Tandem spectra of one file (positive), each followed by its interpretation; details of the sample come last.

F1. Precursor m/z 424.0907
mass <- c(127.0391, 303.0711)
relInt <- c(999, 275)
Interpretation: Tentative formulas, best first: C15H22NO11S+, score 0.45. Small ions: 127.0391 C6H7O3+. Collision energy 20.

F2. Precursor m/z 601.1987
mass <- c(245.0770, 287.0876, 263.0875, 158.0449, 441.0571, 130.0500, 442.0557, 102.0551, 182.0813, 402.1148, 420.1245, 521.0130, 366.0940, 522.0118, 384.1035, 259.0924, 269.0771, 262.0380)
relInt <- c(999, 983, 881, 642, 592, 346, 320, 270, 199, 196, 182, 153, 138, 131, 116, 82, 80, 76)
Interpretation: Small ions: 158.0449 C6H8NO4+, 130.0500 C5H8NO3+, 102.0551 C4H8NO2+. Collision energy 20.

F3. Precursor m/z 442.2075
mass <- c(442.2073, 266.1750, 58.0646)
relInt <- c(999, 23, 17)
label <- c("precursor", "C15H24NO3+ (loss of C6H8O6)", "C3H8N+")
Interpretation: Tentative composition C21H32NO9+. Confidence 0.80. Collision energy 10.
Chance of each structure for C21H31NO9 [M+H]+: CN(C)CC1CC(OC2OC(C(=O)O)C(O)C(O)C2O)CCC1(O)c1cccc(O)c1, p=0.10; CN(C)CC1CC(O)CCC1(OC1OC(C(=O)O)C(O)C(O)C1O)c1cccc(O)c1, p=0.09; other, p=0.81

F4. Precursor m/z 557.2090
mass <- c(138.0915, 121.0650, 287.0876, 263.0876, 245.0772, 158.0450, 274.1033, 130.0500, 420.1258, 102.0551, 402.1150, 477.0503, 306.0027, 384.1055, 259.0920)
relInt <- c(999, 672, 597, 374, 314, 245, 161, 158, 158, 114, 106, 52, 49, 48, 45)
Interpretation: Small ions: 158.0450 C6H8NO4+, 138.0915 C8H12NO+, 130.0500 C5H8NO3+, 121.0650 C8H9O+, 102.0551 C4H8NO2+. Collision energy 20.

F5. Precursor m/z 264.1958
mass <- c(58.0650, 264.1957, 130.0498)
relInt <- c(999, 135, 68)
label <- c("C3H8N+", "precursor", NA)
Interpretation: Tentatively Tramadol, COc1cccc(C2(O)CCCCC2CN(C)C)c1 (C16H25NO2, [M+H]+). Confidence 0.52. Collision energy 20.
Chance of each structure for C16H25NO2 [M+H]+: Tramadol, COc1cccc(C2(O)CCCCC2CN(C)C)c1, p=0.52; Desvenlafaxine, CN(C)CC(c1ccc(O)cc1)C1(O)CCCCC1, p=0.11; CC1CCCC(CN(C)C)C1(O)c1cccc(O)c1, p=0.06; CC1CCC(CN(C)C)C(O)(c2cccc(O)c2)C1, p=0.03; other, p=0.28

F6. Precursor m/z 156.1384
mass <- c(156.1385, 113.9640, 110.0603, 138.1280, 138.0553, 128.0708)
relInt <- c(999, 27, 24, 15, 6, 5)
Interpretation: Ion C9H18NO+, likely [M+H]+ of C9H17NO; structure open. Collision energy 10.

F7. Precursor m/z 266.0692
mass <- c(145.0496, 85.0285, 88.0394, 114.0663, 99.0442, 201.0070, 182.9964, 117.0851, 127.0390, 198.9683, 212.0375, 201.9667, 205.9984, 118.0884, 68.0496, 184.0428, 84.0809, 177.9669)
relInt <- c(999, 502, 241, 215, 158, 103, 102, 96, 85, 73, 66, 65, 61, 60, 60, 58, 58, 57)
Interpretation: Tentative formulas, best first: C9H16NO6S+, score 0.55. If right, neutral C9H15NO6S, [M+H]+. If C9H16NO6S+: fragments: 212.0375 C9H10NO3S+, 184.0428 C8H10NO2S+, 182.9964 C4H7O6S+, 145.0496 C6H9O4+, 127.0390 C6H7O3+, 99.0442 C5H7O2+, 88.0394 C3H6NO2+, 85.0285 C4H5O2+, 84.0809 C5H10N+, 68.0496 C4H6N+. Collision energy 30.

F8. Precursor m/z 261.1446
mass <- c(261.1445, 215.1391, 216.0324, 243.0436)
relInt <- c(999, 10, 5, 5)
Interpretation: Ion C11H21N2O5+, likely [M+H]+ of C11H20N2O5; structure open. Collision energy 15.

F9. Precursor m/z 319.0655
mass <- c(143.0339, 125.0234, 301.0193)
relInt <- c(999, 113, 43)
label <- c("C6H7O4+ (loss of C6H8O6)", "C6H5O3+ (loss of C6H10O7)", NA)
Interpretation: Ion C12H15O10+, likely [M+H]+ of C12H14O10; structure open. Confidence 0.90. Collision energy 15.

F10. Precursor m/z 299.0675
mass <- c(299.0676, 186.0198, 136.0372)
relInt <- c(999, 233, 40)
label <- c("precursor", "C5H9NNaO3S+ (loss of C5H7NO2)", "C5H7NNaO2+ (loss of C5H9NO3S)")
Interpretation: Ion C10H16N2NaO5S+, likely [M+Na]+ of C10H16N2O5S; structure open. Class: Carboxylic acids and derivatives. This ion alone may not settle the call. Confidence 0.77. Collision energy 10.

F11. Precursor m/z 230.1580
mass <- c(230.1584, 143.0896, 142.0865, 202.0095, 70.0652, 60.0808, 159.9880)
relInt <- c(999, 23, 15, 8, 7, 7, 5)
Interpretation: Small ions: 70.0652 C4H8N+, 60.0808 C3H10N+. Collision energy 20.

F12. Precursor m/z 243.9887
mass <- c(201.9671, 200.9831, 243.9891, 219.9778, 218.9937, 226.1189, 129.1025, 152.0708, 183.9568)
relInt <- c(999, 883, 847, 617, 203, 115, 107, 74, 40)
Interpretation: Neutral losses: HNCO to 200.9831. Collision energy 20.

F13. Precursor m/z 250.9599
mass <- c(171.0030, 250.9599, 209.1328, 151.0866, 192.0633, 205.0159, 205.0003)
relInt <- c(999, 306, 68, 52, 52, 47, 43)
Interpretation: Neutral losses: SO3 to 171.0030. Collision energy 20.

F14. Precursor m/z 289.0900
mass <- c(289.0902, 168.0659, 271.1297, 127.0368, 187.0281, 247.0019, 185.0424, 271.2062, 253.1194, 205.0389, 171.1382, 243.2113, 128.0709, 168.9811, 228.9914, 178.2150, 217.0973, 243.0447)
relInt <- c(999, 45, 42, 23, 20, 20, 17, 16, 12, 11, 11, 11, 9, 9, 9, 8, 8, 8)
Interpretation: Neutral losses: C6H10O5 to 127.0368. Small ions: 168.0659 C8H10NO3+, 128.0709 C6H10NO2+. Collision energy 20.

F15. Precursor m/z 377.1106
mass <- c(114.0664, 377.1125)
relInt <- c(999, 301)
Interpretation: Tentative formulas, best first: C16H17N4O7+, score 0.15. Small ions: 114.0664 C4H8N3O+. Collision energy 20.

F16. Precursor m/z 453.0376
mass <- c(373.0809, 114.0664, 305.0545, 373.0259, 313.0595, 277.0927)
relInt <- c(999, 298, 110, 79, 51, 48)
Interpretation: Neutral losses: SO3 to 373.0809. Small ions: 114.0664 C4H8N3O+. Collision energy 20.

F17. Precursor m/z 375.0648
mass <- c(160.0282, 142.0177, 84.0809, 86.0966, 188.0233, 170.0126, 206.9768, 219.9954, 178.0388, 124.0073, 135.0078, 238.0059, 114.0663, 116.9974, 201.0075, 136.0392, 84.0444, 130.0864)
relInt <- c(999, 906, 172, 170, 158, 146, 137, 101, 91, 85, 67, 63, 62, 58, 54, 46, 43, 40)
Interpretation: Small ions: 114.0663 C4H8N3O+, 86.0966 C5H12N+, 84.0809 C5H10N+. Collision energy 50.

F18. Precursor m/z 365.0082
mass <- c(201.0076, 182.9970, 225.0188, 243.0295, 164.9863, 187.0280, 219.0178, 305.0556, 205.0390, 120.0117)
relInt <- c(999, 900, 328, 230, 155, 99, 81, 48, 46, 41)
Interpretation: Reads as metal adduct ion. Confidence 0.51. Collision energy 40.

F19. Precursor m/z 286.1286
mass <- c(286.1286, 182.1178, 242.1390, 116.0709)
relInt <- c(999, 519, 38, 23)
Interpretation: Tentative formulas, best first: C13H20NO6+, score 0.65. If C13H20NO6+: fragment formulas: 242.1390 C12H20NO4+, 182.1178 C10H16NO2+, 116.0709 C5H10NO2+. Collision energy 20.

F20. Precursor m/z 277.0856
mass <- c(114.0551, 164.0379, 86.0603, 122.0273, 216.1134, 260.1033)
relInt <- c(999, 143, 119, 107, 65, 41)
label <- c("C5H8NO2+ (loss of C5H9NO3S)", "C5H10NO3S+ (loss of C5H7NO2)", "C4H8NO+ (loss of C6H9NO4S)", "C3H8NO2S+ (loss of C7H9NO3)", NA, NA)
Interpretation: Ion C10H17N2O5S+, likely [M+H]+ of C10H16N2O5S; structure open. Class: Carboxylic acids and derivatives. Confidence 0.82. Collision energy 20.

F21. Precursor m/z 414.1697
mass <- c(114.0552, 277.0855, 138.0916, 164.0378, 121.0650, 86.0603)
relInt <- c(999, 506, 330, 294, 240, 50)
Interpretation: Tentative formulas, best first: C18H28N3O6S+, score 0.71. If right, neutral C18H27N3O6S, [M+H]+. If C18H28N3O6S+: assigned ions: 277.0855 C10H17N2O5S+, 164.0378 C5H10NO3S+, 138.0916 C8H12NO+, 121.0650 C8H9O+, 114.0552 C5H8NO2+, 86.0603 C4H8NO+. Collision energy 20.

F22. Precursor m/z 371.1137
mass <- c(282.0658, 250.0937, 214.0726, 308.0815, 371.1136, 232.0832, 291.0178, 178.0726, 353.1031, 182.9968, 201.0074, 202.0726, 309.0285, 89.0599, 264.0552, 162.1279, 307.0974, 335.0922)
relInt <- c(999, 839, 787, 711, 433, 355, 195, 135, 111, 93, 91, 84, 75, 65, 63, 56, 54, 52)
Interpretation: Neutral losses: H2O to 353.1031. Small ions: 162.1279 C11H16N+, 89.0599 C4H9O2+. Collision energy 25.

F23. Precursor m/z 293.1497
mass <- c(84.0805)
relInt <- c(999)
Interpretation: Tentative formulas, best first: C15H21N2O4+, score 0.70. If right, neutral C15H20N2O4, [M+H]+. Small ions: 84.0805 C5H10N+. Collision energy 30.

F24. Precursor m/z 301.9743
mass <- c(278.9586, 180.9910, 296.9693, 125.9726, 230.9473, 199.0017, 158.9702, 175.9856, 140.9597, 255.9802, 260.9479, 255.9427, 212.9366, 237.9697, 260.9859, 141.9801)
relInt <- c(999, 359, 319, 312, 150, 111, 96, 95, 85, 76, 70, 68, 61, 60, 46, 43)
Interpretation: Reads as inorganic or metal-containing ion. Confidence 0.80. Collision energy 20.

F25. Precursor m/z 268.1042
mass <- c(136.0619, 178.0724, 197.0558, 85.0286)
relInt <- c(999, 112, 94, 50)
label <- c("C5H6N5+ protonated adenine", "C7H8N5O+ (loss of C3H6O3)", "C8H9N2O4+ (loss of C2H5N3)", "C4H5O2+ (loss of C6H9N5O2)")
Interpretation: Likely Adenosine, Nc1ncnc2c1ncn2C1OC(CO)C(O)C1O (C10H13N5O4, [M+H]+). Confidence 0.74. Collision energy 50.
Chance of each structure for C10H13N5O4 [M+H]+: Adenosine, Nc1ncnc2c1ncn2C1OC(CO)C(O)C1O, p=0.74; other, p=0.26

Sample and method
Species named by the depositors: Homo sapiens
Study: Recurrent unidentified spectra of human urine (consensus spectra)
